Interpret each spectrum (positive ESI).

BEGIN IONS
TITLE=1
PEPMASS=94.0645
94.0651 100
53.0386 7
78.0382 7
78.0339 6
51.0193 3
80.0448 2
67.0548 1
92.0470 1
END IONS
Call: Ion formula C6H8N+; adduct and structure open. This scan alone may not settle the call. Confidence 0.94. It comes off at 14.1 min.
Peaks:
- 53.0386 C4H5+ loss of C2H3N
- 67.0548 C5H7+ loss of HCN
- 78.0339 C5H4N+ loss of CH4
- 94.0651 C6H8N+ (precursor)

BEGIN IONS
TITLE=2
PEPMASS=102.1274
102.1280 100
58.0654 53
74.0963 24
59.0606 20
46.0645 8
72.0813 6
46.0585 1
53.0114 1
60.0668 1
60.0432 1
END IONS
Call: [M+H]+ of C6H15N, probably Triethylamine, CCN(CC)CC. Confidence 0.82. It comes off at 13.9 min.
Ranked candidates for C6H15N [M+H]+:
- Triethylamine, CCN(CC)CC 82%
- something else 18%
Peaks:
- 46.0645 C2H8N+ loss of C4H8
- 58.0654 C3H8N+ loss of C3H8
- 72.0813 C4H10N+ loss of C2H6
- 74.0963 C4H12N+ loss of C2H4
- 102.1280 C6H16N+ (precursor)

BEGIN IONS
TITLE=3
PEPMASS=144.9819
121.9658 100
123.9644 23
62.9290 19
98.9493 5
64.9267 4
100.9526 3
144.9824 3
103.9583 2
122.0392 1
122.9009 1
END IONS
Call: Likely inorganic or metal-containing ion. Confidence 0.80. It comes off at 13.9 min.

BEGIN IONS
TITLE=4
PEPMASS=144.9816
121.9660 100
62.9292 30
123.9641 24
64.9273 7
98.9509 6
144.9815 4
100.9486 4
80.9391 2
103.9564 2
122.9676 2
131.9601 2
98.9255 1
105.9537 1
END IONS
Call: Likely inorganic or metal-containing ion. Confidence 0.80. It comes off at 13.6 min.

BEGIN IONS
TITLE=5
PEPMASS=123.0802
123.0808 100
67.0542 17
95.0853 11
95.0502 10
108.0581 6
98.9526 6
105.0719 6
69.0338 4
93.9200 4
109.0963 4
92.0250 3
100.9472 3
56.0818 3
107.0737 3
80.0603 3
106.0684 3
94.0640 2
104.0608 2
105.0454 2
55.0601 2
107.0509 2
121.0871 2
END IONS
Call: Ion formula C8H11O+; adduct and structure open. It comes off at 13.8 min.

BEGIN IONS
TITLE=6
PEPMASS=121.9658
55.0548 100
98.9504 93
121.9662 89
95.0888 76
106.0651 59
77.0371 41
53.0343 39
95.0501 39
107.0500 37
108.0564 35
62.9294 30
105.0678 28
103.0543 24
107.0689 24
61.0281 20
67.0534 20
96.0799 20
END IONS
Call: No confident formula. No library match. It comes off at 13.6 min.

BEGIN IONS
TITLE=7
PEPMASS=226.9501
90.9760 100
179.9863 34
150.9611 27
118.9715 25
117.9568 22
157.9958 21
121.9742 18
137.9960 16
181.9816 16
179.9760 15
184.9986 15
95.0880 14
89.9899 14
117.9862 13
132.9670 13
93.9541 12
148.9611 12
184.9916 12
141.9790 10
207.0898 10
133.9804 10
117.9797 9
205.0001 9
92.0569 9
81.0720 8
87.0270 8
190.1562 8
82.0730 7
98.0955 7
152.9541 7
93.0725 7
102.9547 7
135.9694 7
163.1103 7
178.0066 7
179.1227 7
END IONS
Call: No confident formula. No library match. It comes off at 13.9 min.

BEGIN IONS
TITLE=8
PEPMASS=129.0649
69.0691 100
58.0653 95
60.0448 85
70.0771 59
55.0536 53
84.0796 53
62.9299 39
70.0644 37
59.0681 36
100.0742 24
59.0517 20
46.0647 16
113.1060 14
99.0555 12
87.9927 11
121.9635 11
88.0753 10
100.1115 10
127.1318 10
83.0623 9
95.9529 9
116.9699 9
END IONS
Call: C5H9N2O2+; most likely C5H8N2O2 as [M+H]+. No structure assigned. It comes off at 13.9 min.

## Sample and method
Species: Dictyotales
MS platform: UHPLC-ESI-MS qTof
Preparation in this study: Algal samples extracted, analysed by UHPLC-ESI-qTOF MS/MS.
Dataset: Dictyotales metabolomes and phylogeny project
